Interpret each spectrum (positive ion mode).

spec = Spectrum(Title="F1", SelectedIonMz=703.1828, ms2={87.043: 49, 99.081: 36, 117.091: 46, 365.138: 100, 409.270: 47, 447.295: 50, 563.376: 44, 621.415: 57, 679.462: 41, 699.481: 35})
Small ions: 117.091 C6H13O2+, 87.043 C4H7O2+. tR 631 s.

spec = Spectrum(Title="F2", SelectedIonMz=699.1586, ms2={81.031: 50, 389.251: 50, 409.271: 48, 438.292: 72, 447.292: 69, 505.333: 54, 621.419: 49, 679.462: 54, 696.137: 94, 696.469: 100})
No annotation. tR 632 s.

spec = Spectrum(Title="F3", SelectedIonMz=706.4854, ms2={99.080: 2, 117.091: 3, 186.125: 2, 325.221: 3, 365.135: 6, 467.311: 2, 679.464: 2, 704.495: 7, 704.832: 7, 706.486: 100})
Small ions: 117.091 C6H13O2+. tR 633 s.

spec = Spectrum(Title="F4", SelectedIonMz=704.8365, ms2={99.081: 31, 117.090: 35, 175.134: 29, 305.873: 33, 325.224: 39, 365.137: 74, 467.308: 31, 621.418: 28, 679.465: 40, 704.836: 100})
Small ions: 99.081 C6H11O+. tR 634 s.

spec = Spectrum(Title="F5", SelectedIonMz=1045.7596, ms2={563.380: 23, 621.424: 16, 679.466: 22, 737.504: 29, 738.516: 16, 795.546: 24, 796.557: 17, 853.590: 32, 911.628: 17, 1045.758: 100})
Unknown. tR 635 s.

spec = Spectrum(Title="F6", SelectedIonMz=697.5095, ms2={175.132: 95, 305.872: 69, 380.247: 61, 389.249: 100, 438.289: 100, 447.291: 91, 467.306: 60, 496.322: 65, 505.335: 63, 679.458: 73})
No annotation. tR 636 s.

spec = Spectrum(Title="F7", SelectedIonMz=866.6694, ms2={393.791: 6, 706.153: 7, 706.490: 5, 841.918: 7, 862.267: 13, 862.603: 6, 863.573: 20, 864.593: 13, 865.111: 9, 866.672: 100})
Tentative composition C48H93NNaO10+. Another ion of the same compound would help confirm this. tR 637 s.

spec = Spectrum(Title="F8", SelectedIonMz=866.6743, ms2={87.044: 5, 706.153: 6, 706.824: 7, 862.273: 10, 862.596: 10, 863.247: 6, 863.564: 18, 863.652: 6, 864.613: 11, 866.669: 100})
Tentative composition C48H93NNaO10+. Another ion of the same compound would help confirm this. tR 638 s.

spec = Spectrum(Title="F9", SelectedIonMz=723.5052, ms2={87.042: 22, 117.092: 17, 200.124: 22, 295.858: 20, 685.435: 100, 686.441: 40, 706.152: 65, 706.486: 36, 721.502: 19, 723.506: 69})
Small ions: 117.092 C6H13O2+. tR 641 s.

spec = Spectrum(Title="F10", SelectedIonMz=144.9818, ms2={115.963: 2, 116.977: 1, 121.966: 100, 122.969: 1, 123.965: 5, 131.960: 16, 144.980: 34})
Reads as inorganic or metal-containing ion. Estimated probability 0.80. tR 644 s.

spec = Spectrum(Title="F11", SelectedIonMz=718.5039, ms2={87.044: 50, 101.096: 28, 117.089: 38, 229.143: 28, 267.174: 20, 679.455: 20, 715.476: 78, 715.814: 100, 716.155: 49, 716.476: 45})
Small ions: 101.096 C6H13O+, 87.044 C4H7O2+. tR 647 s.

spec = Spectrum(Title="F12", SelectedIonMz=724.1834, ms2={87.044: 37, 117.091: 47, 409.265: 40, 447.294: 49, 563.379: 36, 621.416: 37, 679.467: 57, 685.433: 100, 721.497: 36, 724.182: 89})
Small ions: 87.044 C4H7O2+. tR 649 s.

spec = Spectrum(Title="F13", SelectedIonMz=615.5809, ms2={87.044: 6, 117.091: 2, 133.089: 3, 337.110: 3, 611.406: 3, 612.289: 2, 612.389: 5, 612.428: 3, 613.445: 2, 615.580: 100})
Tentative composition C38H76N2NaO2+. Another ion of the same compound would help confirm this. tR 649 s.

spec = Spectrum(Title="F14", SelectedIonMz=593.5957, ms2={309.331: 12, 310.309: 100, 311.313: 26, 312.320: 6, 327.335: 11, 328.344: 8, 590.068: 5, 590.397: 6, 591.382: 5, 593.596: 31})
Tentative composition C38H77N2O2+. This scan alone may not settle the call. Estimated probability 0.81. tR 652 s.
Peak assignments: 310.309: C20H40NO+ | 593.596: precursor
Chance of each structure for C38H76N2O2 [M+H]+: 28% CCCCCCCCCCCCCCCCCC(=O)NCCNC(=O)CCCCCCCCCCCCCCCCC | 8% CC(C)CCCCCCCCCCCCCCC(=O)NCCNC(=O)CCCCCCCCCCCCCCC(C)C | 64% something else

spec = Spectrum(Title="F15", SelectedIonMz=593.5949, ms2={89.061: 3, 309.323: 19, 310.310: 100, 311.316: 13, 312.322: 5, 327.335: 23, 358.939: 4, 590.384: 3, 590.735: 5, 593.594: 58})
Tentatively CCCCCCCCCCCCCCCCCC(=O)NCCNC(=O)CCCCCCCCCCCCCCCCC or a related isomer (C38H76N2O2, [M+H]+). This scan alone may not settle the call. Estimated probability 0.62. tR 653 s.
Peak assignments: 310.310: C20H40NO+ | 593.594: precursor
Chance of each structure for C38H76N2O2 [M+H]+: 62% CCCCCCCCCCCCCCCCCC(=O)NCCNC(=O)CCCCCCCCCCCCCCCCC | 7% CC(C)CCCCCCCCCCCCCCC(=O)NCCNC(=O)CCCCCCCCCCCCCCC(C)C | 31% something else

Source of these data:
Sample origin: Homo sapiens
Mass spectrometer: maXis
Material: feces
Dataset: Danone fermentation study
